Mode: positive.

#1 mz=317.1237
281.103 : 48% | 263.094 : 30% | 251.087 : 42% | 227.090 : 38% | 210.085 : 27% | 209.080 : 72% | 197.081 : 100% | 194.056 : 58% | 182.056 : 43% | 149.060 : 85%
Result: Likely formula C14H20O8 ([M+H]+, ion C14H21O8+). Confidence 0.87. RT 137 s.
Assigned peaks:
281.103: C14H17O6+ (loss of 2 H2O)
263.094: C14H15O5+ (loss of 3 H2O)
227.090: C11H15O5+ (loss of C3H6O3)
209.080: C11H13O4+ (loss of C3H8O4)
197.081: C10H13O4+ (loss of C4H8O4)
182.056: C9H10O4+•
149.060: C9H9O2+ (loss of C5H12O6)

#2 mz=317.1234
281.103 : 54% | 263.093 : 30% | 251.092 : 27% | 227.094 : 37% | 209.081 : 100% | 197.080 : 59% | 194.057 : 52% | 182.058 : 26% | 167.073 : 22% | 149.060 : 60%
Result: Likely formula C14H20O8 ([M+H]+, ion C14H21O8+). Confidence 0.87. RT 138 s.
Assigned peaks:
281.103: C14H17O6+ (loss of 2 H2O)
263.093: C14H15O5+ (loss of 3 H2O)
251.092: C13H15O5+ (loss of CH6O3)
209.081: C11H13O4+ (loss of C3H8O4)
197.080: C10H13O4+ (loss of C4H8O4)
194.057: C10H10O4+•
182.058: C9H10O4+•
149.060: C9H9O2+ (loss of C5H12O6)

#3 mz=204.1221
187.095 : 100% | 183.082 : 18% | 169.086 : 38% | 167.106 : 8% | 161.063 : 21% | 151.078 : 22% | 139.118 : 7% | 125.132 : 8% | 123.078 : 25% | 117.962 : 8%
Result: Ion formula C9H18NO4+; adduct and structure open. RT 140 s.

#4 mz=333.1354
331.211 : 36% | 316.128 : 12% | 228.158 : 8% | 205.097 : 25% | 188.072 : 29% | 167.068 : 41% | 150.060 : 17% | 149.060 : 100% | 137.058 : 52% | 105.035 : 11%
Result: Best ion formula, uncertain: C18H21O6+. A better scan would help confirm this. Much of the strong signal is not assigned to this ion. RT 140 s.

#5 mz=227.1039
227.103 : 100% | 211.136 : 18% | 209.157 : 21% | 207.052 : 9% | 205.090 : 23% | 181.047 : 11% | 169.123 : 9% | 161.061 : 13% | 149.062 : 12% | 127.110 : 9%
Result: Unassigned. RT 144 s.

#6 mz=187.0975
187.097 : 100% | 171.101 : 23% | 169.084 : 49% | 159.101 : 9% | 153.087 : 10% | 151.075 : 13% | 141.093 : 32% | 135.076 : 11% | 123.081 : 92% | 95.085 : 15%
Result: Ion formula C9H15O4+; adduct and structure open. A better scan would help confirm this. RT 146 s.

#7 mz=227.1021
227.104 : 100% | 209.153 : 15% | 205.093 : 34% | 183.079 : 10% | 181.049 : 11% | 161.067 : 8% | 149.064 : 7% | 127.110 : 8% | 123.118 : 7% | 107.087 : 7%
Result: Best ion formula, uncertain: C10H15N2O4+. The call may need more than this one scan. RT 146 s.

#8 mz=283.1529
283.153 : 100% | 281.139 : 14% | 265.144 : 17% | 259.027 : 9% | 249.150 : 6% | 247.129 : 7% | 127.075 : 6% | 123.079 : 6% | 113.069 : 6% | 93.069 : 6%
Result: Likely formula C15H22O5 ([M+H]+, ion C15H23O5+). RT 148 s.

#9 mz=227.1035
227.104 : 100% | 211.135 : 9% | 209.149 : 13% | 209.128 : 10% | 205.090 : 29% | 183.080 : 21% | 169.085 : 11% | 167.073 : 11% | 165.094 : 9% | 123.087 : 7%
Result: No annotation. RT 153 s.

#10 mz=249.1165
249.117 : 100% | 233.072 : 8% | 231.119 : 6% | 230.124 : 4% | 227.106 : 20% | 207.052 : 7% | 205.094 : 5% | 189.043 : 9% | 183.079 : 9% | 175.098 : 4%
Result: Not annotated. RT 155 s.

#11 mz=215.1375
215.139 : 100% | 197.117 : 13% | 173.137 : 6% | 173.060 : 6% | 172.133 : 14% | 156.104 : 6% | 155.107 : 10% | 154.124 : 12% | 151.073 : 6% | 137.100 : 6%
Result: Ion formula C10H19N2O3+; adduct and structure open. A better scan would help confirm this. RT 156 s.

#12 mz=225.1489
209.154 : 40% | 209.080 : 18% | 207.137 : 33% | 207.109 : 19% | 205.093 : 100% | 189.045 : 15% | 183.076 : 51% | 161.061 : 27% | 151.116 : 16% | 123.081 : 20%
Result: Best ion formula, uncertain: C13H21O3+. Much of the strong signal is not assigned to this ion. RT 159 s.

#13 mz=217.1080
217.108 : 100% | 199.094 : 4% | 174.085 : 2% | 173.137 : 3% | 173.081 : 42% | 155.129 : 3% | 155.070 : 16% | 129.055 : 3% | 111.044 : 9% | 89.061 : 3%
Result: Tentatively Lactone G (AA-DEG), O=C1CCCCC(=O)OCCOCCO1 (C10H16O5, [M+H]+). A better scan would help confirm this. Confidence 0.56. RT 161 s.
Ranked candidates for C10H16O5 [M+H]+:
Lactone G (AA-DEG), O=C1CCCCC(=O)OCCOCCO1, p=56%
none of these, p=44%
Assigned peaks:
217.108: C10H17O5+ (precursor)
173.081: C8H13O4+ (loss of C2H4O)
155.070: C8H11O3+ (loss of C2H6O2)
129.055: C6H9O3+ (loss of C4H8O2)
111.044: C6H7O2+ (loss of C4H10O3)
89.061: C4H9O2+ (loss of C6H8O3)

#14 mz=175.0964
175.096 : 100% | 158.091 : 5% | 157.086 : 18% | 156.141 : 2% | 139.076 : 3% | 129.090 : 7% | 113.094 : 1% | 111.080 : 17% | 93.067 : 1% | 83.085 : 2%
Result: Tentatively Suberic acid, O=C(O)CCCCCCC(=O)O (C8H14O4, [M+H]+). Confidence 0.59. RT 163 s.
Ranked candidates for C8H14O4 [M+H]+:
Suberic acid, O=C(O)CCCCCCC(=O)O, p=59%
none of these, p=41%
Assigned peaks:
175.096: C8H15O4+ (precursor)
157.086: C8H13O3+ (loss of H2O)
139.076: C8H11O2+ (loss of 2 H2O)
129.090: C7H13O2+ (loss of CH2O2)
111.080: C7H11O+ (loss of CH2O2 + H2O)
83.085: C6H11+ (loss of C2H4O4)

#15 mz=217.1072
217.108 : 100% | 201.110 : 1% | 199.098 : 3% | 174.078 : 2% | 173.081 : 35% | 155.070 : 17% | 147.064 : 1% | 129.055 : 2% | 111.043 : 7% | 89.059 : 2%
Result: Ion formula C10H17O5+; adduct and structure open. A better scan would help confirm this. Confidence 0.94. RT 164 s.
Assigned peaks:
217.108: C10H17O5+ (precursor)
199.098: C10H15O4+ (loss of H2O)
173.081: C8H13O4+ (loss of C2H4O)
155.070: C8H11O3+ (loss of C2H6O2)
129.055: C6H9O3+ (loss of C4H8O2)
111.043: C6H7O2+ (loss of C4H10O3)
89.059: C4H9O2+ (loss of C6H8O3)

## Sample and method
Study organism: Homo sapiens
Acquired on: maXis
Preparation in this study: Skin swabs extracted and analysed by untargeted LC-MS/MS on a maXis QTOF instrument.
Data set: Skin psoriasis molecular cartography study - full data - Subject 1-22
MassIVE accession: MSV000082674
